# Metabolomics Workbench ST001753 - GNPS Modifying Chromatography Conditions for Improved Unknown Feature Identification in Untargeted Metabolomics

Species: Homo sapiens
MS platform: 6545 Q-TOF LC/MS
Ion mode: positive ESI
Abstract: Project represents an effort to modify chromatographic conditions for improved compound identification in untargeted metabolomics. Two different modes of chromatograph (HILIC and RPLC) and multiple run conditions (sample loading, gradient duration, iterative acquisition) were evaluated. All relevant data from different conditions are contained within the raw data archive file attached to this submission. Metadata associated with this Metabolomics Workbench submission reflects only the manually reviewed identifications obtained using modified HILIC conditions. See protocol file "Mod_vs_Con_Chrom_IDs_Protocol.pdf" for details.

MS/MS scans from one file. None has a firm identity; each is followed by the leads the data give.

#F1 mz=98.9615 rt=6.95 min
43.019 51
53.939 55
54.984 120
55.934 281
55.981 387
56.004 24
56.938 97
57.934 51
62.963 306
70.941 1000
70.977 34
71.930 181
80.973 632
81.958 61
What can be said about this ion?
Reads as inorganic or metal-containing ion. Confidence 0.80.

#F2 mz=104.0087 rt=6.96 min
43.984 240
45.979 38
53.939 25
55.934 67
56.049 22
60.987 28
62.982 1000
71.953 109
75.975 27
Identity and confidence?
Reads as inorganic or metal-containing ion. Confidence 0.80.

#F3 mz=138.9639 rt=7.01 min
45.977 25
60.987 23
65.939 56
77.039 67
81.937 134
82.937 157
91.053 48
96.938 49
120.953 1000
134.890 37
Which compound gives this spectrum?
Reads as inorganic or metal-containing ion. Confidence 0.80.

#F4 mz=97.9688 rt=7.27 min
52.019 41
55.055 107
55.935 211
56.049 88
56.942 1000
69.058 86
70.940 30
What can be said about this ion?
Reads as inorganic or metal-containing ion. Confidence 0.80.

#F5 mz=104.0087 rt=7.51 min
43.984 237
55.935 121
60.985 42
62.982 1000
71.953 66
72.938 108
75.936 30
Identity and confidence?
Reads as inorganic or metal-containing ion. Confidence 0.80.

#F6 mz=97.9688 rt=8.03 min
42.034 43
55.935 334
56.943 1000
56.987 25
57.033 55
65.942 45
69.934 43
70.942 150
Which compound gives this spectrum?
Reads as inorganic or metal-containing ion. Confidence 0.80.

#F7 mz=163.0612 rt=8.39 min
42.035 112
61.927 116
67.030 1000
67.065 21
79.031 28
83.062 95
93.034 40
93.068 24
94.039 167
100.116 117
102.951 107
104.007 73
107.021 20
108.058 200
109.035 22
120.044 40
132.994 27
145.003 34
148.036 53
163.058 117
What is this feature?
Tentative composition C7H7N4O+. The call may need more than this one scan.

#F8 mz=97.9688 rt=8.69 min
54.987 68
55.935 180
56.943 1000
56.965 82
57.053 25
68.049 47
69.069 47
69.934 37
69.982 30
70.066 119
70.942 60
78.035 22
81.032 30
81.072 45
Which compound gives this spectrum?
Reads as inorganic or metal-containing ion. Confidence 0.80.

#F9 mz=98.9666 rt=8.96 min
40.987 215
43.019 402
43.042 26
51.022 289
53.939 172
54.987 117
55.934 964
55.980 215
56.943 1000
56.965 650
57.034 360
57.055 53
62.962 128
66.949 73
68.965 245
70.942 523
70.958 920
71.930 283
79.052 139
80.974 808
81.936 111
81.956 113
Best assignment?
Reads as inorganic or metal-containing ion. Confidence 0.65.

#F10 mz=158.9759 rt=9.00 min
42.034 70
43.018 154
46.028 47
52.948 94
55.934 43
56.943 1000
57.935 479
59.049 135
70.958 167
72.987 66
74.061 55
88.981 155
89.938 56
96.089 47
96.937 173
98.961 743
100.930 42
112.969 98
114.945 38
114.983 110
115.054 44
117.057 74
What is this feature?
Reads as inorganic or metal-containing ion. Confidence 0.65.

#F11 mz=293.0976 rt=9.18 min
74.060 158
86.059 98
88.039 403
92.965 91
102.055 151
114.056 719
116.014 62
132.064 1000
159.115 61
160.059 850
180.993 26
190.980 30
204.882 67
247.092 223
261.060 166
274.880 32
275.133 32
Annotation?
Tentative composition C10H17N2O8+. The call may need more than this one scan. Confidence 0.54.
Ranked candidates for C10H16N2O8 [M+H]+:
- EDTA, O=C(O)CN(CCN(CC(=O)O)CC(=O)O)CC(=O)O: 0.35
- none of these: 0.65
Assigned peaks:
- 74.060 = C3H8NO+
- 88.039 = C3H6NO2+
- 102.055 = C4H8NO2+
- 132.064 = C5H10NO3+
- 247.092 = C9H15N2O6+ (loss of CH2O2)

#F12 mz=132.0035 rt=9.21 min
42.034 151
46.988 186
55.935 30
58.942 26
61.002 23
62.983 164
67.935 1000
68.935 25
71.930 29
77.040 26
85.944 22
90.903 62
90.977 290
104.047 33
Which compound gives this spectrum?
Reads as inorganic or metal-containing ion. Confidence 0.80.

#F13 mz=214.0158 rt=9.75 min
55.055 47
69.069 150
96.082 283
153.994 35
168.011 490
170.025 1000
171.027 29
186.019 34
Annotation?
Precursor loses CO2 to 170.025, CH2O2 to 168.011.

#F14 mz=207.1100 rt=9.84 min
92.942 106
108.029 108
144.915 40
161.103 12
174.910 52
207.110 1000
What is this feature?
Tentative composition C9H16N2NaO2+.

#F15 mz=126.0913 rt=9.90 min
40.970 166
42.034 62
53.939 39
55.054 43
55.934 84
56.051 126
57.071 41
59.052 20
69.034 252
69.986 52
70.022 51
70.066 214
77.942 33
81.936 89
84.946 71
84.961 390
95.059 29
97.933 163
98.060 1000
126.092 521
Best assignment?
Tentative composition C7H12NO+. The call may need more than this one scan. Confidence 0.84.
Ranked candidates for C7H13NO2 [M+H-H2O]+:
- 1-(3-hydroxypropyl)pyrrolidin-2-one, O=C1CCCN1CCCO: 0.25
- none of these: 0.75
Assigned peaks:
- 42.034 = C2H4N+ (loss of C5H8O)
- 55.054 = C4H7+ (loss of C3H5NO)
- 57.071 = C4H9+ (loss of C3H3NO)
- 69.034 = C4H5O+ (loss of C3H7N)
- 70.066 = C4H8N+ (loss of C3H4O)
- 98.060 = C5H8NO+ (loss of C2H4)
- 126.092 = precursor

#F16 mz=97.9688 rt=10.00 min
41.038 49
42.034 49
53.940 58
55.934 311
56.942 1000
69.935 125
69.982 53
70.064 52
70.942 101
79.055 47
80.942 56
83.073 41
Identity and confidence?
Reads as inorganic or metal-containing ion. Confidence 0.80.

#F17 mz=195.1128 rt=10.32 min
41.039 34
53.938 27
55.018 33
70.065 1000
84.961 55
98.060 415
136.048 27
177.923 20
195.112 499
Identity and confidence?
[M+H]+ of C10H14N2O2; a weak lead is O=C1C2CCCN2C(=O)C2CCCN12 or something close to it. Confidence 0.67.
Ranked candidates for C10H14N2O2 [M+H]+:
- O=C1C2CCCN2C(=O)C2CCCN12: 0.67
- none of these: 0.33
Assigned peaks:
- 70.065 = C4H8N+
- 98.060 = C5H8NO+ (loss of C5H7NO)
- 195.112 = precursor

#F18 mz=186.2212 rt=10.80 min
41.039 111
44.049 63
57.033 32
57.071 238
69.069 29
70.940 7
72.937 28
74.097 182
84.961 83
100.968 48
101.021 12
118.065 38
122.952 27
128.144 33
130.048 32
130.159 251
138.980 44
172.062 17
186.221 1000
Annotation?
Tentative composition C12H28N+. The call may need more than this one scan. Confidence 0.84.
Assigned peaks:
- 41.039 = C3H5+
- 44.049 = C2H6N+
- 57.071 = C4H9+
- 69.069 = C5H9+
- 128.144 = C8H18N+ (loss of C4H10)
- 130.159 = C8H20N+ (loss of C4H8)
- 186.221 = precursor

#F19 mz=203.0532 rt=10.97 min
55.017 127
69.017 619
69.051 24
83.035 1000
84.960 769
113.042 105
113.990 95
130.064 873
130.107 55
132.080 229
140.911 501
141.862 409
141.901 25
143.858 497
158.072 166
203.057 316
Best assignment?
By mass alone: 132.080 C9H10N+, 55.017 C3H3O+.

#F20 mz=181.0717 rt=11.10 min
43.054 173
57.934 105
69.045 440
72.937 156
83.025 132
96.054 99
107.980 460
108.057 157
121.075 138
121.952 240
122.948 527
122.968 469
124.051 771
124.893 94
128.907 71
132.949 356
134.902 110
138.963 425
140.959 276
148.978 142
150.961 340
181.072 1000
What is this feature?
[M+H]+ of C7H8N4O2; best candidate, uncertain: Theophylline, Cn1c(=O)c2[nH]cnc2n(C)c1=O. Some main peaks are unassigned, so the spectrum may be mixed.

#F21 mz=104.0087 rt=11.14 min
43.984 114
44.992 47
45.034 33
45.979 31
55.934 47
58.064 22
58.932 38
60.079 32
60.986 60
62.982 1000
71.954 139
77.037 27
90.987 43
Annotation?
Reads as inorganic or metal-containing ion. Confidence 0.80.

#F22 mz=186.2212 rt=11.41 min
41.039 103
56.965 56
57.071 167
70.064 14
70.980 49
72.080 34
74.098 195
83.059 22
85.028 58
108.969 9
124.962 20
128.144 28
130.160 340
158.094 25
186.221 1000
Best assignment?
Tentative composition C12H28N+. The call may need more than this one scan.
